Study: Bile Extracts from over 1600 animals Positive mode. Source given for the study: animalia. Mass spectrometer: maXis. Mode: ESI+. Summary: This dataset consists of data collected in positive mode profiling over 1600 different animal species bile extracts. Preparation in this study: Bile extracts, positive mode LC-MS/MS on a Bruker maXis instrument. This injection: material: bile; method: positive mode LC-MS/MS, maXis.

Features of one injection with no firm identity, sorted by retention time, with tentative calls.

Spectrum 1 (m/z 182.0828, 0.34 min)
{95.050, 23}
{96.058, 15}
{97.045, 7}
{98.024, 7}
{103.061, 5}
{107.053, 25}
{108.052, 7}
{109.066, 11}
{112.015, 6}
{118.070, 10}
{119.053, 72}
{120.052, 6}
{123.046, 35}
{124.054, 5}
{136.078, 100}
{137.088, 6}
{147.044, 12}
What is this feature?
Mass differences fit CH2O2 to 136.078. Low-mass fragments fit 98.024 C4H4NO2+. Formula: undetermined. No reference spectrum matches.

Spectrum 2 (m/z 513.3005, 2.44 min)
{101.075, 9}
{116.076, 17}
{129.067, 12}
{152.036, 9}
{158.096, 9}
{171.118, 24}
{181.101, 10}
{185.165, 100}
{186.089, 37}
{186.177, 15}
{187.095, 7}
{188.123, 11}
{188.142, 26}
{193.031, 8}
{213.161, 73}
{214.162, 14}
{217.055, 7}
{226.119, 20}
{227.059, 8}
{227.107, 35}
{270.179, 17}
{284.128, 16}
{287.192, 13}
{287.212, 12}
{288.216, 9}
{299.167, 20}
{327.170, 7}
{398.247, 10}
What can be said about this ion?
Ion C23H41N6O7+, likely [M+H]+ of C23H40N6O7; structure open. (p = 0.82).
Peak formulas, by exact mass: 129.067 C5H9N2O2+ | 152.036 C7H6NO3+ | 171.118 C13H15+ | 181.101 C14H13+ | 185.165 C10H21N2O+ | 186.089 C7H12N3O3+ | 213.161 C11H21N2O2+ | 226.119 C10H16N3O3+ | 270.179 C8H24N5O5+ | 284.128 C12H18N3O5+ | 288.216 C15H30NO4+ | 299.167 C8H23N6O6+ | 327.170 C14H23N4O5+

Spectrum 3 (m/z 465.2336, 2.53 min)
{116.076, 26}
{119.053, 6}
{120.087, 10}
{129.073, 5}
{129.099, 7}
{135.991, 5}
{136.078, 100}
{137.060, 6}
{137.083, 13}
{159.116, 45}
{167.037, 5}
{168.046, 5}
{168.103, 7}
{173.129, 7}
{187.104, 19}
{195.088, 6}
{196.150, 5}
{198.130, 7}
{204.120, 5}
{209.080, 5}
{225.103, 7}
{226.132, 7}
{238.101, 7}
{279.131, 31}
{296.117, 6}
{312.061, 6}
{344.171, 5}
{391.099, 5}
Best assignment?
Ion C22H33N4O7+, likely [M+H]+ of C22H32N4O7; structure open. (p = 0.77).
Peak formulas, by exact mass: 136.078 C8H10NO+ | 137.060 C8H9O2+ | 168.046 C11H6NO+ | 168.103 C9H14NO2+ | 173.129 C8H17N2O2+ | 198.130 C14H16N+ | 225.103 C14H13N2O+ | 279.131 C9H19N4O6+ | 296.117 C14H18NO6+ | 344.171 C16H26NO7+
Candidates for C22H32N4O7 [M+H]+, with the chance of each: CC(C)C(NC(=O)C(N)CO)C(=O)NC(Cc1ccc(O)cc1)C(=O)N1CCCC1C(=O)O (in silico) (0.12) | none of these (0.88)

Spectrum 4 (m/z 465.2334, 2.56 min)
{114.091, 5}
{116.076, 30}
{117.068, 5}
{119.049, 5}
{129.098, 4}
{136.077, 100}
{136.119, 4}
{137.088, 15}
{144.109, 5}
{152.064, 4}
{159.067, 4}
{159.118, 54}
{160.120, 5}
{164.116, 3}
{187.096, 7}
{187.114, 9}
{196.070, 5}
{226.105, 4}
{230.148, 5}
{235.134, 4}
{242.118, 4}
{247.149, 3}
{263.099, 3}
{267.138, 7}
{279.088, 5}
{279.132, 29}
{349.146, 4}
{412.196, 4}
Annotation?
Ion C22H33N4O7+, likely [M+H]+ of C22H32N4O7; structure open. A better scan would help confirm this. (p = 0.71).
Peak formulas, by exact mass: 114.091 C6H12NO+ | 117.068 C4H9N2O2+ | 119.049 C8H7O+ | 136.077 C8H10NO+ | 159.118 C12H15+ | 187.114 C13H15O+ | 235.134 C14H19O3+ | 279.088 C14H15O6+ | 279.132 C9H19N4O6+

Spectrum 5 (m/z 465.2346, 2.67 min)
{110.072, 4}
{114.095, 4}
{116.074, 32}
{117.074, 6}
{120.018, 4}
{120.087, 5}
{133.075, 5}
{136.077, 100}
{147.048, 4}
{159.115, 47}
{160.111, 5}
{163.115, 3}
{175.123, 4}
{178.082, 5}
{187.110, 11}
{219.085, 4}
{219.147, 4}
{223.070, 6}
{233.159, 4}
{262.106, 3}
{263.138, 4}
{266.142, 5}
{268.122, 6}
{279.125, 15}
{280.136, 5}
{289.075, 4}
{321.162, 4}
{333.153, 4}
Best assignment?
Tentative composition C22H33N4O7+. (p = 0.56).
Peak formulas, by exact mass: 136.077 C8H10NO+ | 159.115 C7H15N2O2+ | 175.123 C11H15N2+ | 178.082 C5H12N3O4+ | 187.110 C8H15N2O3+ | 263.138 C9H19N4O5+ | 279.125 C15H19O5+

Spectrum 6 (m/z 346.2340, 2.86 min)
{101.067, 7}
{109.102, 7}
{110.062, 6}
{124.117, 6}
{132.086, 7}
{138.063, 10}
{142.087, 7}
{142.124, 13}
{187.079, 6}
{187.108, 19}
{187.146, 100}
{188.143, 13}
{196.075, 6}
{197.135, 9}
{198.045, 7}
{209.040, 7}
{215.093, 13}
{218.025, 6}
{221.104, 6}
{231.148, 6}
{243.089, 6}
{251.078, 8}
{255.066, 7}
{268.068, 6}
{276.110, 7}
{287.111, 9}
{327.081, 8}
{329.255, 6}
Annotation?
Tentative composition C16H32N3O5+. A better scan would help confirm this. (p = 0.73).
Peak formulas, by exact mass: 109.102 C8H13+ | 110.062 C6H8NO+ | 142.087 C7H12NO2+ | 142.124 C8H16NO+ | 187.108 C8H15N2O3+ | 187.146 C9H19N2O2+ | 188.143 C13H18N+ | 197.135 C15H17+ | 215.093 C10H15O5+
Candidates for C16H31N3O5 [M+H]+, with the chance of each: Thr-Ile-Ile, CCC(C)C(NC(=O)C(NC(=O)C(N)C(C)O)C(C)CC)C(=O)O (0.25) | Thr-Ile-Leu, CCC(C)C(NC(=O)C(N)C(C)O)C(=O)NC(CC(C)C)C(=O)O (0.07) | Thr-Leu-Ile, CCC(C)C(NC(=O)C(CC(C)C)NC(=O)C(N)C(C)O)C(=O)O (0.06) | Thr-Leu-Leu, CC(C)CC(NC(=O)C(CC(C)C)NC(=O)C(N)C(C)O)C(=O)O (0.06) | none of these (0.56)

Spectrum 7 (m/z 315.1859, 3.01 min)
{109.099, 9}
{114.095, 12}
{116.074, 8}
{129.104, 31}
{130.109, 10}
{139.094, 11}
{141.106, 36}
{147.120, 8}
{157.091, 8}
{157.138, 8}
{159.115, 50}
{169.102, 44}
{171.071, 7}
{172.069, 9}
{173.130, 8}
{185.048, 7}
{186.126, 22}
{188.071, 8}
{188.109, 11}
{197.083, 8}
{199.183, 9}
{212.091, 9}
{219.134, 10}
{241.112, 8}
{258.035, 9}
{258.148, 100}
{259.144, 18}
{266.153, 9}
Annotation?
Low-mass fragments fit 129.104 C6H13N2O+. Formula: undetermined. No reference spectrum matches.

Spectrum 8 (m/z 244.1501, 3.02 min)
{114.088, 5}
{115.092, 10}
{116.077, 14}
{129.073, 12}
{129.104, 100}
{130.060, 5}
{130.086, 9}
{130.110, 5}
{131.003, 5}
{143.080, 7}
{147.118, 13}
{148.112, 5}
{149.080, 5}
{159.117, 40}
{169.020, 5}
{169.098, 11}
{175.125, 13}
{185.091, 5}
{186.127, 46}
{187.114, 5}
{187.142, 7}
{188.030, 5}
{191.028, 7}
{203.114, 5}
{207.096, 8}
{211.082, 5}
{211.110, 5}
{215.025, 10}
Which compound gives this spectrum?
Low-mass fragments fit 129.104 C6H13N2O+. Formula: undetermined. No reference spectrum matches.

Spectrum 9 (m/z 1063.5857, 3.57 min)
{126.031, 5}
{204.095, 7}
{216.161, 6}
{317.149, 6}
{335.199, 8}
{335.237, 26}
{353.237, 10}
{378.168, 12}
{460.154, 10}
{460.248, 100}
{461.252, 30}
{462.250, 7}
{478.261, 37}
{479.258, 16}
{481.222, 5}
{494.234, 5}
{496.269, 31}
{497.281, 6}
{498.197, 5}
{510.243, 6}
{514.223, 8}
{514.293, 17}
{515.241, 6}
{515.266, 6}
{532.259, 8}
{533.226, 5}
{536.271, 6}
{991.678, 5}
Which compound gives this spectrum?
Ion C52H91N2O16S2+, likely [2M+H]+ of C26H45NO8S; structure open. This ion alone may not settle the call. (p = 0.85).
Peak formulas, by exact mass: 216.161 C11H22NO3+

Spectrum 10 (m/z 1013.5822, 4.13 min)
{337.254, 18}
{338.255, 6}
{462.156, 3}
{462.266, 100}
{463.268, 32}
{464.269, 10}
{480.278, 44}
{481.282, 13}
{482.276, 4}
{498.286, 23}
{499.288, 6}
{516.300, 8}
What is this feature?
Tentative composition C52H89N2O13S2+. This ion alone may not settle the call. (p = 0.80)

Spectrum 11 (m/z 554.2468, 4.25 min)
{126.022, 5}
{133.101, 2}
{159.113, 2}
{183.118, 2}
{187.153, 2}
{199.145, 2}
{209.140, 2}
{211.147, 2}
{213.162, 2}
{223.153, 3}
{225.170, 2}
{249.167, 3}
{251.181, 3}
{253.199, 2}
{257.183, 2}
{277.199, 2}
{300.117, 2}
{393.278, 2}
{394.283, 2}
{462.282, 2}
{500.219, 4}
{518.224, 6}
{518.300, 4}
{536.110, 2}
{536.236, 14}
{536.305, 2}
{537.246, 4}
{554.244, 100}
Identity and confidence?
Mass differences fit 3 H2O to 500.219. Tentative formulas, best first: C27H37N3NaO8+ 0.17. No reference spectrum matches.

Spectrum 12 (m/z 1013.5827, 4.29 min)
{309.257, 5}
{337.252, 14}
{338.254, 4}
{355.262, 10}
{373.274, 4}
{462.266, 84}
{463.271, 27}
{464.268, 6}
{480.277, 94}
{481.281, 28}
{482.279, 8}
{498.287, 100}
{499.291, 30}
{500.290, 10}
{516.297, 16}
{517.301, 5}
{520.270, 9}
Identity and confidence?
Tentative composition C52H89N2O13S2+. This ion alone may not settle the call. (p = 0.71)

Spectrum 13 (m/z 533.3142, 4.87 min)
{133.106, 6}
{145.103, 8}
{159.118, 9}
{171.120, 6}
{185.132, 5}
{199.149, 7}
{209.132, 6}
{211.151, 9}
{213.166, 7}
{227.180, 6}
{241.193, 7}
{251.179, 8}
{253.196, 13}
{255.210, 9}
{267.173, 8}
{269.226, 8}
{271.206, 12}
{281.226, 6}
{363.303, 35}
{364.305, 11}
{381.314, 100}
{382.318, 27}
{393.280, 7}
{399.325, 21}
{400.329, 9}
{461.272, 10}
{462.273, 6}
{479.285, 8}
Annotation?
Composition C27H49O8S+; not identified further. Some main peaks are unassigned, so the spectrum may be mixed.

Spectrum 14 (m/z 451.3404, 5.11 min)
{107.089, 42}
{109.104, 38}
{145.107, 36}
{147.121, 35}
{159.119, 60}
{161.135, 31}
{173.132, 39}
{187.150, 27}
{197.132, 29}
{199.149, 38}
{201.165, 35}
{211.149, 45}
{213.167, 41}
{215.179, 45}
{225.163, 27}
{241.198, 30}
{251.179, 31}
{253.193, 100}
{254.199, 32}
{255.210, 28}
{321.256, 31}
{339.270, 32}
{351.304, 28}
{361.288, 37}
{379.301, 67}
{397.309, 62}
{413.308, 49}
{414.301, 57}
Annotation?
Composition C27H47O5+; not identified further. Likely class: Steroids and steroid derivatives. (p = 0.99).
Peak formulas, by exact mass: 159.119 C12H15+ | 161.135 C12H17+ | 173.132 C13H17+ | 187.150 C14H19+ | 197.132 C15H17+ | 199.149 C15H19+ | 201.165 C15H21+ | 211.149 C16H19+ | 213.167 C16H21+ | 215.179 C16H23+ | 225.163 C17H21+ | 241.198 C18H25+ | 339.270 C24H35O+ | 351.304 C26H39+ | 361.288 C27H37+ (H10O5 lost) | 379.301 C27H39O+ (H8O4 lost) | 397.309 C27H41O2+ (3 H2O lost)

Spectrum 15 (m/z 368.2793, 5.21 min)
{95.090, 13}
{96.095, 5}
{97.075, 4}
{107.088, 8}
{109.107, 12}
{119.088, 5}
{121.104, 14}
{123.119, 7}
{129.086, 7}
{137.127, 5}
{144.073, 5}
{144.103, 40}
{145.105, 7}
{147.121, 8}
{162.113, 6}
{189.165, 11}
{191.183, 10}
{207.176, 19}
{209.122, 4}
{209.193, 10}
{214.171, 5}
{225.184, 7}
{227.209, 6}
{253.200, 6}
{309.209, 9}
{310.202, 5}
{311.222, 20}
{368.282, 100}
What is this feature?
Tentative composition C21H38NO4+. (p = 0.90).
Peak formulas, by exact mass: 123.119 C9H15+ | 144.103 C7H14NO2+ | 162.113 C7H16NO3+ | 189.165 C14H21+ | 207.176 C14H23O+ | 209.193 C14H25O+ | 225.184 C14H25O2+ | 309.209 C18H29O4+ (C3H9N lost) | 310.202 C17H28NO4+ (C4H10 lost) | 311.222 C18H31O4+ (C3H7N lost) | 368.282 C21H38NO4+ (precursor)

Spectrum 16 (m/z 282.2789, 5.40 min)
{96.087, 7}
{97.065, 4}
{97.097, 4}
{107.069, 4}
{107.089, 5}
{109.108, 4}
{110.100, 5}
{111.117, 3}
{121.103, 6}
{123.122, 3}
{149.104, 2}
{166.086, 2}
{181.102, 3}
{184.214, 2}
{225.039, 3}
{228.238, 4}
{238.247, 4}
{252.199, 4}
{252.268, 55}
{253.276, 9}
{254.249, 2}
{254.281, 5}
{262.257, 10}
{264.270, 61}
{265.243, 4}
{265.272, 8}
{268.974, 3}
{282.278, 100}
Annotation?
Mass differences fit H2O to 264.270. Tentative formulas, best first: C18H36NO+ 0.94. If right, neutral C18H35NO, [M+H]+. Assuming C18H36NO+: fragment formulas: 264.270 C18H34N+, 254.249 C16H32NO+, 252.268 C17H34N+, 121.103 C9H13+, 111.117 C8H15+, 97.065 C6H9O+. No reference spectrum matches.

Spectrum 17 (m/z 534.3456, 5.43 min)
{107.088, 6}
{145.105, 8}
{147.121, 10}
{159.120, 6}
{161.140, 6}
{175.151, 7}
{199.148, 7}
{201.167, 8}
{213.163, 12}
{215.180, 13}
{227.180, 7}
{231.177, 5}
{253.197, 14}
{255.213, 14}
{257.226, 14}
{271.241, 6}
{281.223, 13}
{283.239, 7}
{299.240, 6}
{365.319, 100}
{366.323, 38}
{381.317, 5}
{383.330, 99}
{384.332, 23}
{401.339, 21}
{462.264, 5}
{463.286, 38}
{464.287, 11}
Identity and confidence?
Tentative composition C27H52NO7S+.

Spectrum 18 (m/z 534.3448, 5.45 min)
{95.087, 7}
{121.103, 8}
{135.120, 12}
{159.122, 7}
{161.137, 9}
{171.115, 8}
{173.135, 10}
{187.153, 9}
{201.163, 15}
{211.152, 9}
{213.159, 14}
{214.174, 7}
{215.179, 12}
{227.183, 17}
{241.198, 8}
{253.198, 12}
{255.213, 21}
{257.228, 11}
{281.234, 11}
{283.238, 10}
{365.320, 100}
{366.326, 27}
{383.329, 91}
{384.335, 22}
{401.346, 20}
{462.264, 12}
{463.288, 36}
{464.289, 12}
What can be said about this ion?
Tentative composition C27H52NO7S+.

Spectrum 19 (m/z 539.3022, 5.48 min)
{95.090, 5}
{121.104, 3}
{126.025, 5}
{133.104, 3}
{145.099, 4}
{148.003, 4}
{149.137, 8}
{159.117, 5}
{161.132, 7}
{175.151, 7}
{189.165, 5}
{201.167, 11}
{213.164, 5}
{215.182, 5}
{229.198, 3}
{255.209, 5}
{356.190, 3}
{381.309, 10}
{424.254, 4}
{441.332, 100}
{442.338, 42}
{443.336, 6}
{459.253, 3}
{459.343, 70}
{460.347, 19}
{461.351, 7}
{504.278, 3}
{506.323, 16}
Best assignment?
Ion C27H48NaO7S+, likely [M+Na]+ of C27H48O7S; structure open.
